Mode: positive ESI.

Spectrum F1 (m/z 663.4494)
(439.2014 137) [C26H32O4P+]
(495.2637 1000) [C30H40O4P+]
(551.3256 733) [C34H48O4P+]
(607.3881 196) [C38H56O4P+]
Annotation: [M+H]+ of C42H63O4P; best candidate, uncertain: Tris(2,4-di-tert-butylphenyl)phosphate, CC(C)(C)c1ccc(OP(=O)(Oc2ccc(C(C)(C)C)cc2C(C)(C)C)Oc2ccc(C(C)(C)C)cc2C(C)(C)C)c(C(C)(C)C)c1. (p = 0.54). Eluted at 82.1 min.
Ranked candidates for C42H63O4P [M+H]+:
- Tris(2,4-di-tert-butylphenyl)phosphate, CC(C)(C)c1ccc(OP(=O)(Oc2ccc(C(C)(C)C)cc2C(C)(C)C)Oc2ccc(C(C)(C)C)cc2C(C)(C)C)c(C(C)(C)C)c1: 0.54
- tris(3,5-ditert-butylphenyl) phosphate, CC(C)(C)c1cc(OP(=O)(Oc2cc(C(C)(C)C)cc(C(C)(C)C)c2)Oc2cc(C(C)(C)C)cc(C(C)(C)C)c2)cc(C(C)(C)C)c1: 0.04
- other: 0.42

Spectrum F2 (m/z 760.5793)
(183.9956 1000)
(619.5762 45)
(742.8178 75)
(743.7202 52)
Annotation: The ion is C42H83NO8P+. A better scan would help confirm this. Eluted at 82.2 min.

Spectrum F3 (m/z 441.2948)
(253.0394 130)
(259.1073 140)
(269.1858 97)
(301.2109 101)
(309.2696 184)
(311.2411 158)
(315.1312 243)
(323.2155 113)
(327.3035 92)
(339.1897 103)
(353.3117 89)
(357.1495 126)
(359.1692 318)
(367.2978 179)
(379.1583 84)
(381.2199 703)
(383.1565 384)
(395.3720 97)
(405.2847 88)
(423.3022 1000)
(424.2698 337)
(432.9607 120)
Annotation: Tentative composition C26H42NaO4+. Another ion of the same compound would help confirm this. Eluted at 82.2 min.

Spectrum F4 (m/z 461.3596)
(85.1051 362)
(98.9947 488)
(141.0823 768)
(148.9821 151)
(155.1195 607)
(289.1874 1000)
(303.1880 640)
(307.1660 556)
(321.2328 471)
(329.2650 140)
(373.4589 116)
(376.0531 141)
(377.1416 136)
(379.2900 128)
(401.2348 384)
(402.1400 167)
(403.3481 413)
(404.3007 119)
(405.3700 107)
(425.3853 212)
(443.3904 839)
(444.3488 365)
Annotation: Tentative composition C29H49O4+. A better scan would help confirm this. Some main peaks are unassigned, so the spectrum may be mixed. Eluted at 82.2 min.

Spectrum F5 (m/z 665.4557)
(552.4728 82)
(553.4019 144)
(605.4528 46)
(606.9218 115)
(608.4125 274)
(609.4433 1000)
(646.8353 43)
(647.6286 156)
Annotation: [M+H]+ of C42H63O4P; best candidate, uncertain: Tris(2,4-di-tert-butylphenyl)phosphate, CC(C)(C)c1ccc(OP(=O)(Oc2ccc(C(C)(C)C)cc2C(C)(C)C)Oc2ccc(C(C)(C)C)cc2C(C)(C)C)c(C(C)(C)C)c1. What was isolated is the M+2 isotope of that ion. (p = 0.64). Eluted at 82.3 min.

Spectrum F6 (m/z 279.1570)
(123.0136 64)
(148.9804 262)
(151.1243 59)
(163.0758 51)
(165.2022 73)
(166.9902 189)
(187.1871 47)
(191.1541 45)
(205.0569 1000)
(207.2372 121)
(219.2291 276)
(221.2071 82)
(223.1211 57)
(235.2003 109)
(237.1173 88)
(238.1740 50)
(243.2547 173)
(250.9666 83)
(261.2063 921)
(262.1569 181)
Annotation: The ion is C16H23O4+. A better scan would help confirm this. Some main peaks are unassigned, so the spectrum may be mixed. Eluted at 82.5 min.

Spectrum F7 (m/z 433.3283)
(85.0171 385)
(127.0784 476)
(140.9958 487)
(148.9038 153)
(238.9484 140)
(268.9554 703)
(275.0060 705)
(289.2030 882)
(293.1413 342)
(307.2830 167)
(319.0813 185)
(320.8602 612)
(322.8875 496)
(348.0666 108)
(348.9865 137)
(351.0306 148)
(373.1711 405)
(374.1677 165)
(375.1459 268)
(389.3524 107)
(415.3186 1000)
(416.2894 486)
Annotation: Tentative composition C27H45O4+. Some main peaks are unassigned, so the spectrum may be mixed. Eluted at 82.5 min.

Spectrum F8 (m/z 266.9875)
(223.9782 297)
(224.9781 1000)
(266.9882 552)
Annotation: Reads as inorganic or metal-containing ion. (p = 0.80). Eluted at 82.5 min.

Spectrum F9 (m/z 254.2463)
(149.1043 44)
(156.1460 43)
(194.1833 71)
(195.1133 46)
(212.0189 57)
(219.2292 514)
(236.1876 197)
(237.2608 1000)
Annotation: The ion is C16H32NO+. A better scan would help confirm this. Some main peaks are unassigned, so the spectrum may be mixed. Eluted at 82.6 min.

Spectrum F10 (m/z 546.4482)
(381.2278 48)
(419.4196 40)
(447.3985 248) [C33H51+]
(458.4759 41)
(461.0750 137)
(463.9105 59)
(465.0950 66)
(486.5290 123)
(487.2797 69)
(488.3443 239)
(489.2706 123)
(502.1716 109)
(504.1982 42)
(511.4600 64)
(528.4937 448)
(529.4226 1000) [C34H57O4+]
Annotation: Tentative composition C34H60NO4+. (p = 0.88). Eluted at 82.6 min.

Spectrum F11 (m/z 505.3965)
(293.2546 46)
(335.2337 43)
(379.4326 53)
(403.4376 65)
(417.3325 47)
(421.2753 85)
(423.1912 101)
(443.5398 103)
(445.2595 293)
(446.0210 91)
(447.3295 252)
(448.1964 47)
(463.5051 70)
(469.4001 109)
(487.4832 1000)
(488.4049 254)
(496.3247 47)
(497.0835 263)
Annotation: Tentative composition C30H53N2O4+. A better scan would help confirm this. Eluted at 82.7 min.

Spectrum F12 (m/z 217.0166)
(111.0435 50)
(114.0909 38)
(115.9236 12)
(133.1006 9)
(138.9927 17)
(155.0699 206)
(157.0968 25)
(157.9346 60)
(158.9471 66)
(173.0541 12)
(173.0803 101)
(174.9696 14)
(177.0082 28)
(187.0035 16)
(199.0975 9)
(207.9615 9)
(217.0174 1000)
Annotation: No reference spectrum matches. No formula scored well. Small ions: 111.0435 C6H7O2+. Eluted at 82.7 min.

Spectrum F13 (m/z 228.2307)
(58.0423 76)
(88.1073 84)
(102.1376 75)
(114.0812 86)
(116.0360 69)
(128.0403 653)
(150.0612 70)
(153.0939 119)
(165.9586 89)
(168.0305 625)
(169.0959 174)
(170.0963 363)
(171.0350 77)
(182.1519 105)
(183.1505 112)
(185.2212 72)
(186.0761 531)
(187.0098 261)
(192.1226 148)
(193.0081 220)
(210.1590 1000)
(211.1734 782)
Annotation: Tentative composition C14H30NO+. Some main peaks are unassigned, so the spectrum may be mixed. Eluted at 82.8 min.

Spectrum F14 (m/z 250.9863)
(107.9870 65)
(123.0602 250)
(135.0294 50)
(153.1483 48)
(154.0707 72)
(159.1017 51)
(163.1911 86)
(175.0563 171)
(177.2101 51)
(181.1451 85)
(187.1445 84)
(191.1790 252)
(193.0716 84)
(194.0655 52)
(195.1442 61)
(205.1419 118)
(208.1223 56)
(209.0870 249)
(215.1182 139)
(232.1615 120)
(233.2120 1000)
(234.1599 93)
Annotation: Reads as inorganic or metal-containing ion. A better scan would help confirm this. (p = 0.78). Eluted at 82.9 min.

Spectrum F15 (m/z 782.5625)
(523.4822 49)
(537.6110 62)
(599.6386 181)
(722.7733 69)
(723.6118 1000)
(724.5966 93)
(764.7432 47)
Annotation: The ion is C42H82NNaO8P+. A better scan would help confirm this. Some main peaks are unassigned, so the spectrum may be mixed. Eluted at 82.9 min.

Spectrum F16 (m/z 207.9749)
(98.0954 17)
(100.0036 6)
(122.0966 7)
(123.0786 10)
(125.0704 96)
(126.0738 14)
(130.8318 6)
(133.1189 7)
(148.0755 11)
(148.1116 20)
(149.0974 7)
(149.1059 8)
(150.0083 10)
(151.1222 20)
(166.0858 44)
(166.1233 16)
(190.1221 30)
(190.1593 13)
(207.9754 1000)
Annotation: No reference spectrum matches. No formula scored well. Eluted at 82.9 min.

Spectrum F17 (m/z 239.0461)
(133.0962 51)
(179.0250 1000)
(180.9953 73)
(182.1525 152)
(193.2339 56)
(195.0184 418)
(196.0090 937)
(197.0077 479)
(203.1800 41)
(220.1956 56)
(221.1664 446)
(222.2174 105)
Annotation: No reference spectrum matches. No formula scored well. Mass differences fit C2H4O2 to 179.0250. Eluted at 83.0 min.

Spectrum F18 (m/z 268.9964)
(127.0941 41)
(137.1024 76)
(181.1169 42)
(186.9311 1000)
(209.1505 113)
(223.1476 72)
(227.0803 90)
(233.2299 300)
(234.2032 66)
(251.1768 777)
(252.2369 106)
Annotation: Likely salt cluster ion: C6H9O6Na4+. A better scan would help confirm this. (p = 0.95). Eluted at 83.1 min.

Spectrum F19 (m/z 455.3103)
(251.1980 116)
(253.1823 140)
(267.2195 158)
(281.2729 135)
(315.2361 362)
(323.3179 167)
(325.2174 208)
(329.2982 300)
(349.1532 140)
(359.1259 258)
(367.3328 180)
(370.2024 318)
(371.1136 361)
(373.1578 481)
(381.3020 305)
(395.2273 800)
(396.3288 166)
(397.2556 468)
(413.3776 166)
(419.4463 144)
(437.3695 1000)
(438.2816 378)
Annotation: Tentative composition C27H44NaO4+. Another ion of the same compound would help confirm this. Eluted at 83.1 min.

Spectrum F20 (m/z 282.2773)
(95.0850 72) [C7H11+]
(97.1007 129) [C7H13+]
(100.0752 57) [C5H10NO+]
(109.1008 72) [C8H13+]
(111.0801 45) [C7H11O+]
(111.1164 99) [C8H15+]
(114.0910 101) [C6H12NO+]
(121.1009 72) [C9H13+]
(123.1165 48) [C9H15+]
(125.0958 45) [C8H13O+]
(128.1067 86) [C7H14NO+]
(135.1165 108) [C10H15+]
(139.1115 46) [C9H15O+]
(142.1223 65) [C8H16NO+]
(149.1322 105) [C11H17+]
(156.1380 47) [C9H18NO+]
(163.1478 72)
(170.1535 43) [C10H20NO+]
(177.1633 43)
(247.2414 351) [C18H31+]
(265.2520 322) [C18H33O+]
(282.2782 1000) [C18H36NO+ precursor]
Annotation: A weak lead: FA 18:1 amide, C18H35NO, [M+H]+. (p = 0.61). Eluted at 83.2 min.

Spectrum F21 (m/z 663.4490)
(439.2016 124) [C26H32O4P+]
(495.2639 1000) [C30H40O4P+]
(551.3259 700) [C34H48O4P+]
(607.3886 192) [C38H56O4P+]
Annotation: [M+H]+ of C42H63O4P; best candidate, uncertain: Tris(2,4-di-tert-butylphenyl)phosphate, CC(C)(C)c1ccc(OP(=O)(Oc2ccc(C(C)(C)C)cc2C(C)(C)C)Oc2ccc(C(C)(C)C)cc2C(C)(C)C)c(C(C)(C)C)c1. Class: Organic phosphoric acids and derivatives. (p = 0.54). Eluted at 83.2 min.
Ranked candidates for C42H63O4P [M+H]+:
- Tris(2,4-di-tert-butylphenyl)phosphate, CC(C)(C)c1ccc(OP(=O)(Oc2ccc(C(C)(C)C)cc2C(C)(C)C)Oc2ccc(C(C)(C)C)cc2C(C)(C)C)c(C(C)(C)C)c1: 0.54
- tris(3,5-ditert-butylphenyl) phosphate, CC(C)(C)c1cc(OP(=O)(Oc2cc(C(C)(C)C)cc(C(C)(C)C)c2)Oc2cc(C(C)(C)C)cc(C(C)(C)C)c2)cc(C(C)(C)C)c1: 0.04
- other: 0.42

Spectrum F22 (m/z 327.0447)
(133.0325 69)
(137.0811 51)
(182.9917 78) [C8H7OS2+]
(197.1001 124)
(221.1292 40)
(245.0113 92)
(250.9467 340)
(253.0889 77)
(266.9882 1000) [C10H7N2O3S2+]
(269.1776 68)
(285.2244 66)
(291.0365 42)
(308.1862 70)
(309.1839 281)
(310.2404 41)
Annotation: Tentatively Gliotoxin, CN1C(=O)C23CC4=CC=CC(O)C4N2C(=O)C1(CO)SS3 or a related isomer (C13H14N2O4S2, [M+H]+). A better scan would help confirm this. (p = 0.52). Eluted at 83.3 min.
Ranked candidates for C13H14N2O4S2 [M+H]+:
- Gliotoxin, CN1C(=O)C23CC4=CC=CC(O)C4N2C(=O)C1(CO)SS3: 0.52
- other: 0.48

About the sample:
Organism: Homo sapiens
Acquired on: LTQ Orbitrap Velos
Sample: method: lipidomics, positive mode; material: Calu-3 2B4 cells; time: 7 hours; treatment: MERS-CoV expressing RFP infection
Data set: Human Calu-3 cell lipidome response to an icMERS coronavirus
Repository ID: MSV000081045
